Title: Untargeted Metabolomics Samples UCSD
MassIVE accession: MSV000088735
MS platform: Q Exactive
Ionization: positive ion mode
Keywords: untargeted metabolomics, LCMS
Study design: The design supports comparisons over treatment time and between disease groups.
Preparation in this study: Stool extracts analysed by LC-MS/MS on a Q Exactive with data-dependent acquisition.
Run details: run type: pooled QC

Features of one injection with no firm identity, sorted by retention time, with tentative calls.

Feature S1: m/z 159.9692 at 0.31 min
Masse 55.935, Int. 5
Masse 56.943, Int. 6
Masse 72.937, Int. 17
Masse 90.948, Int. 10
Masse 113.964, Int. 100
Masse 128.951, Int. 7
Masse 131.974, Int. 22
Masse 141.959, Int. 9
Reads as inorganic or metal-containing ion.

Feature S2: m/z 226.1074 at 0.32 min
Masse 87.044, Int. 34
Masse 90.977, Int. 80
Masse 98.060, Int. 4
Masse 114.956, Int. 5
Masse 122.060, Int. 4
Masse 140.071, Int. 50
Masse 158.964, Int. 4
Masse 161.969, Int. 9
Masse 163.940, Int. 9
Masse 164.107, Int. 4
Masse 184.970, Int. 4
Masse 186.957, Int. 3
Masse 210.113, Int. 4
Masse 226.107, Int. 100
Composition C11H16NO4+; not identified further. This scan alone may not settle the call.

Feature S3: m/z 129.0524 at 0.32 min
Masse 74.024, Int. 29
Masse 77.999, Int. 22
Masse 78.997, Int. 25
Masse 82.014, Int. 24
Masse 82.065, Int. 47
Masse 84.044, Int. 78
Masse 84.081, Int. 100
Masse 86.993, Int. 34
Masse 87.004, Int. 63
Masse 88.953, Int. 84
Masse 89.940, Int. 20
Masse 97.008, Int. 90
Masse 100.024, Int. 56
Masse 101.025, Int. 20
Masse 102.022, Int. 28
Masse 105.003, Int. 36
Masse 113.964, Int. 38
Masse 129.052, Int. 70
Not annotated.

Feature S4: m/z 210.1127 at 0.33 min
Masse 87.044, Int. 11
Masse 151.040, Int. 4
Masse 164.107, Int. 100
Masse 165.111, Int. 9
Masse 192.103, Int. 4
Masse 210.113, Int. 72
Ion C11H16NO3+, likely [M+H]+ of C11H15NO3; structure open.
Fragment ions: 87.044 = C4H7O2+; 151.040 = C8H7O3+; 164.107 = C10H14NO+; 192.103 = C11H14NO2+; 210.113 = C11H16NO3+ (precursor)

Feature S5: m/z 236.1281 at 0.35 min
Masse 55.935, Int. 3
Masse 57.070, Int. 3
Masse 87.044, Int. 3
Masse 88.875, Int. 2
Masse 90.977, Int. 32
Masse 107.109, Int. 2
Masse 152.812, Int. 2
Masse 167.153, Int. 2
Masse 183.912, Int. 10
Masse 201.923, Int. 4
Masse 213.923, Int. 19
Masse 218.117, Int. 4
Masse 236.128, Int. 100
Best ion formula, uncertain: C13H18NO3+. May be an in-source fragment.

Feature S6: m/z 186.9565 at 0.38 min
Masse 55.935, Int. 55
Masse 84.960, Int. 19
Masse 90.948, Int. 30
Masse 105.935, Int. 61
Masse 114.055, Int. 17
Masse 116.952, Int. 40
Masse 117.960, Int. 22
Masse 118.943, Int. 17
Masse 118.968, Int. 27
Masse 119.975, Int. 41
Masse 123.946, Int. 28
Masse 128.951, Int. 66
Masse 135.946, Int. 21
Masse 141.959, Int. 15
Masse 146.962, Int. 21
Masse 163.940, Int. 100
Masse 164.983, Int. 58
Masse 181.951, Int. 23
Reads as inorganic or metal-containing ion.

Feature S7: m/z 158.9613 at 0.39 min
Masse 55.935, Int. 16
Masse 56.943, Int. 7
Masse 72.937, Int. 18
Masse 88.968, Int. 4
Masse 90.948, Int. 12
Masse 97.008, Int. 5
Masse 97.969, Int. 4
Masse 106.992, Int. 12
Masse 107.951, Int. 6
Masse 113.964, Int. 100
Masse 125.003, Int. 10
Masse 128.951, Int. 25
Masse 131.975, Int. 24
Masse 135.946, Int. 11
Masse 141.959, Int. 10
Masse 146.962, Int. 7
Reads as inorganic or metal-containing ion.

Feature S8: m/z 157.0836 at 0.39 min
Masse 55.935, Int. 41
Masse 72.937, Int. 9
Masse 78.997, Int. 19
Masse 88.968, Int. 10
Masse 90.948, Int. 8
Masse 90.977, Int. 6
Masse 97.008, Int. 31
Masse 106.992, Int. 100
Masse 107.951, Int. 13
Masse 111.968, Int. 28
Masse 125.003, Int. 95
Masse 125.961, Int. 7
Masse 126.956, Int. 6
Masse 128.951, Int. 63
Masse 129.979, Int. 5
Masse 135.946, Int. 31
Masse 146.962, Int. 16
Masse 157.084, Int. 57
Composition C6H14NaO3+; not identified further. Another ion of the same compound would help confirm this. Much of the strong signal is not assigned to this ion.

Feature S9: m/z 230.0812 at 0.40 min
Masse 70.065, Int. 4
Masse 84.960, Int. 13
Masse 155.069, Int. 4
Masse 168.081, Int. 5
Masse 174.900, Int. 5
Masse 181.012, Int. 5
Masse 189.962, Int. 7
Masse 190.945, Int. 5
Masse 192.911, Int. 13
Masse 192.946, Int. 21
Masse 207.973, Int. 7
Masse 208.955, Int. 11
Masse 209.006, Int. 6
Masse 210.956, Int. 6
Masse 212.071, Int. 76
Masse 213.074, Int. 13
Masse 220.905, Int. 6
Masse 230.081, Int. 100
Best ion formula, uncertain: C13H12NO3+. This spectrum alone may not be enough to confirm it.
Fragment ions: 168.081 = C12H10N+; 212.071 = C13H10NO2+; 230.081 = C13H12NO3+ (precursor)

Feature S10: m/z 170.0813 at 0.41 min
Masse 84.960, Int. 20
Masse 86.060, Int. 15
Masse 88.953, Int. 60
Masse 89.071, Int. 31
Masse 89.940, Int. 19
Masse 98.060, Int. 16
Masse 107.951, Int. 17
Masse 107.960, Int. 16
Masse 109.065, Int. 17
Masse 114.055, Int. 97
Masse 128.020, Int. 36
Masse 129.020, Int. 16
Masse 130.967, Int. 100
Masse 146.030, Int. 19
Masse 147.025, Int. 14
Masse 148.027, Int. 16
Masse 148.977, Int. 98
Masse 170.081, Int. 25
Best ion formula, uncertain: C8H12NO3+. Much of the strong signal is not assigned to this ion.

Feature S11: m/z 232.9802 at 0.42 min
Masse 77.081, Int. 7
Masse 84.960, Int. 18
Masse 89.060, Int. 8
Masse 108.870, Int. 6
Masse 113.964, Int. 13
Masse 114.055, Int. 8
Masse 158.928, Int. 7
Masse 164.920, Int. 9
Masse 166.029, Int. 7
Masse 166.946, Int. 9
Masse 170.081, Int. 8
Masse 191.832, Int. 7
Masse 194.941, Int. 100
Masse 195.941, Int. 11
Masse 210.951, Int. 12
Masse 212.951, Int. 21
Reads as inorganic or metal-containing ion.

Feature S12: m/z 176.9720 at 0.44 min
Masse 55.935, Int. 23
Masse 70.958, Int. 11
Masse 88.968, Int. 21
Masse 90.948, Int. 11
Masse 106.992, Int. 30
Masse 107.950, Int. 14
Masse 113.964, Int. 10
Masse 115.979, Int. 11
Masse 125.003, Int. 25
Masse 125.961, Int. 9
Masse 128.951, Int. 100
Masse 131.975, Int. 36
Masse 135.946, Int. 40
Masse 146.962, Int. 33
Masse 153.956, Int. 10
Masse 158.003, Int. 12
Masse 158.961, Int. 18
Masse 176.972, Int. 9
Reads as inorganic or metal-containing ion.

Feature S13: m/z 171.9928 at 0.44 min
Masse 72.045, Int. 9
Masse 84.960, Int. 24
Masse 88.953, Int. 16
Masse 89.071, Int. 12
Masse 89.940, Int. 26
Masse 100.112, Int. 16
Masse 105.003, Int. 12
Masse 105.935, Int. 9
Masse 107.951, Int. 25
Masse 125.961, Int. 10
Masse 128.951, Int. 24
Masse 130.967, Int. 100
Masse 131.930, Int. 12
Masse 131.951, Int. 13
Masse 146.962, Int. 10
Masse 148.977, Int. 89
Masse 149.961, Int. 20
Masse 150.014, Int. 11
Reads as inorganic or metal-containing ion.

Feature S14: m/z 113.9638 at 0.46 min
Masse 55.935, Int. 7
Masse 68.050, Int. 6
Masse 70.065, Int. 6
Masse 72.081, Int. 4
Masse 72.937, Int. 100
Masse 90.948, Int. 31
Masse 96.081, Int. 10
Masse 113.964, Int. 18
Reads as iron adduct ion (FeC2H4NO+).

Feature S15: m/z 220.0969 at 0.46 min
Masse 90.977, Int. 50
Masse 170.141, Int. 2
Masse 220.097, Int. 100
Best ion formula, uncertain: C12H14NO3+.

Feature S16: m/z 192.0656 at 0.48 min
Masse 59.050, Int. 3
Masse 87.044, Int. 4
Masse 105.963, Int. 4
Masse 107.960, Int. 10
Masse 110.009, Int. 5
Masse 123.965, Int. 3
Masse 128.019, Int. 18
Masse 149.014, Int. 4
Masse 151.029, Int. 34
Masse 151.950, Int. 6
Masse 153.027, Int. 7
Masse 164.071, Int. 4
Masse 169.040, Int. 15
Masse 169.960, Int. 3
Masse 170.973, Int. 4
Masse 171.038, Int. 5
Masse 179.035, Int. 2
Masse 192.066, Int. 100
Reads as calcium adduct ion (CaC4H14N3O3+).

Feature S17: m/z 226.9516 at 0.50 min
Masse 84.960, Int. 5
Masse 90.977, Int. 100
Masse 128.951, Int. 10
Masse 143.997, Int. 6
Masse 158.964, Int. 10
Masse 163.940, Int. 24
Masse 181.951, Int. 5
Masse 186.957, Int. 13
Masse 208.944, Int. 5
Reads as inorganic or metal-containing ion.

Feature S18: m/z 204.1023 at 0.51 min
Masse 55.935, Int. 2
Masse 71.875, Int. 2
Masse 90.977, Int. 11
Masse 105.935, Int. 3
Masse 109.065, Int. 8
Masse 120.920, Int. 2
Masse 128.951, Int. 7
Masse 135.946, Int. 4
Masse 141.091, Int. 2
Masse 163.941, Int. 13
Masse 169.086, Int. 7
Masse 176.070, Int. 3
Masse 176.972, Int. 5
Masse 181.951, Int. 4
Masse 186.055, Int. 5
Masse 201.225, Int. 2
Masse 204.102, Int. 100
Mass differences fit C2H4 to 176.070.

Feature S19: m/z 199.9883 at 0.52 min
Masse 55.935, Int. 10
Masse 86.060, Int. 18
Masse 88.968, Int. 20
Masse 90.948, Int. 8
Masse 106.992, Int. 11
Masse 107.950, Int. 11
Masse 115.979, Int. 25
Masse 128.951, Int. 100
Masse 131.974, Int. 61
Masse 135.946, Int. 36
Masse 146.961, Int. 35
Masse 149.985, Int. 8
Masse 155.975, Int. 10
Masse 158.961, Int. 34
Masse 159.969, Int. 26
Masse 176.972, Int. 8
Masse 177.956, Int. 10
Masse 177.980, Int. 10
Reads as inorganic or metal-containing ion.

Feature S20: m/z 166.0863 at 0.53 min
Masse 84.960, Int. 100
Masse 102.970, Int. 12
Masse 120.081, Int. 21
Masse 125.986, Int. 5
Composition C9H12NO2+; not identified further. Much of the strong signal is not assigned to this ion.

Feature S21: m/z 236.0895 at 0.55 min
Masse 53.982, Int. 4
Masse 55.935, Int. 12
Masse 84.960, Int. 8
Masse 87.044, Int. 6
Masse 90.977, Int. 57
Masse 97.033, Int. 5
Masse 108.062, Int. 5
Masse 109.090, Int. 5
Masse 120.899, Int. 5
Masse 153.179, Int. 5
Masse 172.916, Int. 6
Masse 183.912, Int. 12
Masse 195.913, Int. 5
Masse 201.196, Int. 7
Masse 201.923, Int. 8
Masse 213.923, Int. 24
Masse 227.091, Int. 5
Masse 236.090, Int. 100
Best ion formula, uncertain: C10H15NNaO4+. Another ion of the same compound would help confirm this.

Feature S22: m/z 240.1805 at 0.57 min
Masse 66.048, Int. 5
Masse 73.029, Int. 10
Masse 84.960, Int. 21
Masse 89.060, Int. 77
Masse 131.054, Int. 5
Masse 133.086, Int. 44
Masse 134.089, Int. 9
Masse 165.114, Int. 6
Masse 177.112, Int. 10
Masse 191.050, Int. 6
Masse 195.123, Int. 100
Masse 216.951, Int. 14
Likely 3,6,9,12-Tetraoxatetradecan-1-ol, CCOCCOCCOCCOCCO (C10H22O5, [M+NH4]+). Likely class: Organooxygen compounds.
Possible structures for C10H22O5 [M+NH4]+ (probability): 3,6,9,12-Tetraoxatetradecan-1-ol, CCOCCOCCOCCOCCO (0.74); not listed (0.26)
Fragment ions: 73.029 = C3H5O2+; 89.060 = C4H9O2+; 177.112 = C8H17O4+; 195.123 = C8H19O5+

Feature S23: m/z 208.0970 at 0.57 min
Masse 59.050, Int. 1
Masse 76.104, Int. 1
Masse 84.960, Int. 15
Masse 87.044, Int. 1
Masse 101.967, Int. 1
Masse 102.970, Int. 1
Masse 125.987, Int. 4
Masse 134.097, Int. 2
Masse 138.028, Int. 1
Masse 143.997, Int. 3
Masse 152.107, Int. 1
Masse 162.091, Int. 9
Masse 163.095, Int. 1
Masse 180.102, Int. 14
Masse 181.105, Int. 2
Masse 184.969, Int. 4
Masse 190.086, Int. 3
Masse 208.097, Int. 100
Composition C11H14NO3+; not identified further. This scan alone may not settle the call.

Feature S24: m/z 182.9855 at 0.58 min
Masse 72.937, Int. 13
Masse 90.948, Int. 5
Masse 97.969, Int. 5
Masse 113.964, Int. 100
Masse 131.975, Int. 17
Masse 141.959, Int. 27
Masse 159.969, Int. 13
Reads as inorganic or metal-containing ion.

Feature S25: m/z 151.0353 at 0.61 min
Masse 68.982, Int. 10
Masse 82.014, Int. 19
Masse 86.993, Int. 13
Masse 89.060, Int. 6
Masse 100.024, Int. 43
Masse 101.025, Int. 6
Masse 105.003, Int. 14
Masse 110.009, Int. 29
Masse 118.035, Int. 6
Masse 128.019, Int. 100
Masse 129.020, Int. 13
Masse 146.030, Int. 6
Reads as magnesium adduct ion (MgC5H7N2O2+).
